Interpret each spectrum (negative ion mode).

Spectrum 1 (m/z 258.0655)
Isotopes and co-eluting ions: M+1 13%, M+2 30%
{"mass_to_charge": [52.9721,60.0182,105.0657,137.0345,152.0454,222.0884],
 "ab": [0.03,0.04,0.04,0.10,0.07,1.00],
 "annotation": ["","","","C6H5N2O2-","C6H6N3O2-","C10H12N3O3-"]}
Best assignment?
C10H13ClN3O3-; most likely C10H13N3O3 as [M+Cl]-. No structure assigned. Another ion of the same compound would help confirm this. RT 8.2 min.

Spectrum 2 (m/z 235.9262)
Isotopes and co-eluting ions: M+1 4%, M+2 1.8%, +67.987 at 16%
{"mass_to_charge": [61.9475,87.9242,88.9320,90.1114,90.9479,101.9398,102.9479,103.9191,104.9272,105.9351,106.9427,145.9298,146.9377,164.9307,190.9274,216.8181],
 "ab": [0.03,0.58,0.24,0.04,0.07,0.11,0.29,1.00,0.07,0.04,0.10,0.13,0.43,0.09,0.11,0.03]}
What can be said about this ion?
Likely inorganic or metal-containing ion. RT 8.4 min.

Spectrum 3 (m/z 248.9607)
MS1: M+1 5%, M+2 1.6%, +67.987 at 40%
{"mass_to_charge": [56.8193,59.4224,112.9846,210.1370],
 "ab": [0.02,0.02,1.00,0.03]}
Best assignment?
Reads as salt cluster ion (C4H4O8Na3-). This scan alone may not settle the call. RT 8.5 min.

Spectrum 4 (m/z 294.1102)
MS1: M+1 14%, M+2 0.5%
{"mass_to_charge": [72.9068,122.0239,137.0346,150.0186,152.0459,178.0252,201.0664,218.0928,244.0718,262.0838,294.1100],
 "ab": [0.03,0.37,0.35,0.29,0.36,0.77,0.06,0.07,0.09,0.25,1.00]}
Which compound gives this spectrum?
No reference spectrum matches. No confident formula. Precursor loses CH4O to 262.0838. RT 8.5 min.

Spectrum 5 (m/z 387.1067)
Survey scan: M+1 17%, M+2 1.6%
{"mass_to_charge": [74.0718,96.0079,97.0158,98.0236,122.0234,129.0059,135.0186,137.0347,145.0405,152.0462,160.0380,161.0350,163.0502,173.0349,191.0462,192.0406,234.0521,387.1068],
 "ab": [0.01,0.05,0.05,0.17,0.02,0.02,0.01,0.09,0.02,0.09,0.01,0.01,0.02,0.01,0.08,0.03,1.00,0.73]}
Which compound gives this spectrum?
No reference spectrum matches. Ranked ion formulas (unconfirmed): C14H20N4O7P- 0.41. RT 8.6 min.

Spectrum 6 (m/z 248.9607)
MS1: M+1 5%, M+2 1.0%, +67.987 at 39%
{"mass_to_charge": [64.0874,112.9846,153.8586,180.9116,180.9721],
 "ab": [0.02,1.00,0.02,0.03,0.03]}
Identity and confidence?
Reads as salt cluster ion (C4H4O8Na3-). This scan alone may not settle the call. RT 8.8 min.

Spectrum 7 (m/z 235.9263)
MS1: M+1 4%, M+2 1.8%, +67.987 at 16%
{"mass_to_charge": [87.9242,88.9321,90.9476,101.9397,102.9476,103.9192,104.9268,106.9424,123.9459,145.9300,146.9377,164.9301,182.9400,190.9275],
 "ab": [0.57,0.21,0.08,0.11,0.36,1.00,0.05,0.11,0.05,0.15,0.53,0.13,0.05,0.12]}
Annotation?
Likely inorganic or metal-containing ion. RT 9.1 min.

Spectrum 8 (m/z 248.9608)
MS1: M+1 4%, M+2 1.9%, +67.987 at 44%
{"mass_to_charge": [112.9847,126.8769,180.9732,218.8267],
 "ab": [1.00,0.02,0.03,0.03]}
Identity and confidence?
Likely inorganic or metal-containing ion. RT 9.1 min.

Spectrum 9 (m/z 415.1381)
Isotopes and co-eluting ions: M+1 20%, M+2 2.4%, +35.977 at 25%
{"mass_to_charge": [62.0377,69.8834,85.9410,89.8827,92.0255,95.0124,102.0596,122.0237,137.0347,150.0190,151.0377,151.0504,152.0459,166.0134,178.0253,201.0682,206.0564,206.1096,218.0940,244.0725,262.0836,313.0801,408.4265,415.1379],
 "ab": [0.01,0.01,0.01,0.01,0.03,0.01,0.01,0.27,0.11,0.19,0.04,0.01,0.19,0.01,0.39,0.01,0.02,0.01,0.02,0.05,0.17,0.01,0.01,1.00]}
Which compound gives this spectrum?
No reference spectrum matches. No confident formula. RT 9.1 min.

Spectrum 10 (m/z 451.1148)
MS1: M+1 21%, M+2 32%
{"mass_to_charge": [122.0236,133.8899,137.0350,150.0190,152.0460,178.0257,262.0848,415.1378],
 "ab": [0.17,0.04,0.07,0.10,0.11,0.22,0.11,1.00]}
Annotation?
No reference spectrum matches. No confident formula. Precursor loses HCl to 415.1378. RT 9.2 min.

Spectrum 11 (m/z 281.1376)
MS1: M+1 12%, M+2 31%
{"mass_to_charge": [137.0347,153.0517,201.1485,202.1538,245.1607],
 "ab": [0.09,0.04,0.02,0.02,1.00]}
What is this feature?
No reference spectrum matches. No confident formula. Precursor loses HCl to 245.1607. RT 9.2 min.

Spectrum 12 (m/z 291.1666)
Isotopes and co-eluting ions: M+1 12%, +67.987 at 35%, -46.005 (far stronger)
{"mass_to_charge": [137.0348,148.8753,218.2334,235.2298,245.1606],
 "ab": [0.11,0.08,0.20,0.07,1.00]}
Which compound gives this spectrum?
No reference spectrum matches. Ranked ion formulas (unconfirmed): C11H23N4O5- 0.55. If C11H23N4O5-: peaks explained: 245.1606 C10H21N4O3-, 137.0348 C6H5N2O2-. Precursor loses CH2O2 to 245.1606. RT 9.2 min.

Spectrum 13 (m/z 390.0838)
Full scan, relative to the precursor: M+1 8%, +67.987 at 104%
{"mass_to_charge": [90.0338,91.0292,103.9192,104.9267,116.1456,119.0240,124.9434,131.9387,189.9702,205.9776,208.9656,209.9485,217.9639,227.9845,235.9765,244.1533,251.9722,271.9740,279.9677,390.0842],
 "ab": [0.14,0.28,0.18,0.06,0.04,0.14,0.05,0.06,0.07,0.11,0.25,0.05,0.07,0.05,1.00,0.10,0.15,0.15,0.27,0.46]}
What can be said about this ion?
Likely inorganic or metal-containing ion. RT 9.3 min.

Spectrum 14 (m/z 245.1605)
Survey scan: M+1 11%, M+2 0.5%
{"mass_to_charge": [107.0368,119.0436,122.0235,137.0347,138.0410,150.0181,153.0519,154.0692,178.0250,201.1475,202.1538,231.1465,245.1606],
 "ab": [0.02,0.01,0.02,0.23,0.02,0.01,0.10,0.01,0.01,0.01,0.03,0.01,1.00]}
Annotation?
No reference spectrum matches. No confident formula. Precursor loses HNCO to 202.1538. RT 9.3 min.

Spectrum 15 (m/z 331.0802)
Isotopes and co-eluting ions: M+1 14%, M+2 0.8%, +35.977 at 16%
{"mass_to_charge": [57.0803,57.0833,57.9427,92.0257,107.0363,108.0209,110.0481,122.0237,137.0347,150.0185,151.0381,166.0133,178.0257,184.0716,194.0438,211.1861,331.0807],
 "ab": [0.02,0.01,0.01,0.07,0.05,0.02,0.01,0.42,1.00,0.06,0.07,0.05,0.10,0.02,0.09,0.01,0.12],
 "annotation": ["","","","C4H2N3-","C4H3N4-","","","C6H4NO2-","C6H5N2O2-","C7H4NO3-","","C7H4NO4-","C7H4N3O3-","","","","C13H11N6O5- precursor"]}
What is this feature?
Likely 1,3-bis(4-nitroanilino)urea, O=C(NNc1ccc([N+](=O)[O-])cc1)NNc1ccc([N+](=O)[O-])cc1 (C13H12N6O5, [M-H]-). RT 9.4 min.
Structure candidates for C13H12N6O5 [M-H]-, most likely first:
  1,3-bis(4-nitroanilino)urea, O=C(NNc1ccc([N+](=O)[O-])cc1)NNc1ccc([N+](=O)[O-])cc1: 0.72
  other: 0.28

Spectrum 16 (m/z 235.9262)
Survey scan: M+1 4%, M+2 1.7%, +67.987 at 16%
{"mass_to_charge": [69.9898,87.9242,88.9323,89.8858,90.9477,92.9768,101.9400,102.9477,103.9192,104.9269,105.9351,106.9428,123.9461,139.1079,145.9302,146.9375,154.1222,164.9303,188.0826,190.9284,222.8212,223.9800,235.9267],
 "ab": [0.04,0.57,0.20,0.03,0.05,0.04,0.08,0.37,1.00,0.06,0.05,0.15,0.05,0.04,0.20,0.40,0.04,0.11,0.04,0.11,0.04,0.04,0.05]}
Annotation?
Likely inorganic or metal-containing ion. RT 9.4 min.

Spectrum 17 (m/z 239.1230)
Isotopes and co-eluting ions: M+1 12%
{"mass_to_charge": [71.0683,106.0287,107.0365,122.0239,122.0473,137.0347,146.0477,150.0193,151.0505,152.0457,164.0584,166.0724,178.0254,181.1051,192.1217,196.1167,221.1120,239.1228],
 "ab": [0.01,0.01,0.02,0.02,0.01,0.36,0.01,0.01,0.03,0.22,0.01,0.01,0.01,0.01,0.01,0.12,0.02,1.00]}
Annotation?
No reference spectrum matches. No confident formula. Precursor loses HNCO to 196.1167. RT 9.5 min.

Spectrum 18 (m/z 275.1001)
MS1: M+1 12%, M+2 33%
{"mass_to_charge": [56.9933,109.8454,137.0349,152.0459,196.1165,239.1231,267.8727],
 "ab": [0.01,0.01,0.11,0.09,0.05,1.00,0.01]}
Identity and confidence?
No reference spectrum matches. Ranked ion formulas (unconfirmed): C17H17ClF- 0.96. Top candidate: [M-H]- of C17H18ClF. Precursor loses HCl to 239.1231. RT 9.5 min.

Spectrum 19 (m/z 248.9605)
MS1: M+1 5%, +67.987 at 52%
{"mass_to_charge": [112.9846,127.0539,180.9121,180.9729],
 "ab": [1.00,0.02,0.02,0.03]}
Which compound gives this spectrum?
Likely inorganic or metal-containing ion. This scan alone may not settle the call. RT 9.5 min.

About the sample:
Organism: Homo sapiens
Mass spectrometer: Thermo Q Exactive HF hybrid Orbitrap
Material: stool
Clinical group: no peanut allergy
Method: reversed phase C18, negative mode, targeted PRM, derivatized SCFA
Time: mid-childhood
Sample metadata: treatment: control_mid-childhood; chromatography: Reversed phase; Acquity BEH C18 (150 x 2mm, 1.7um)
Data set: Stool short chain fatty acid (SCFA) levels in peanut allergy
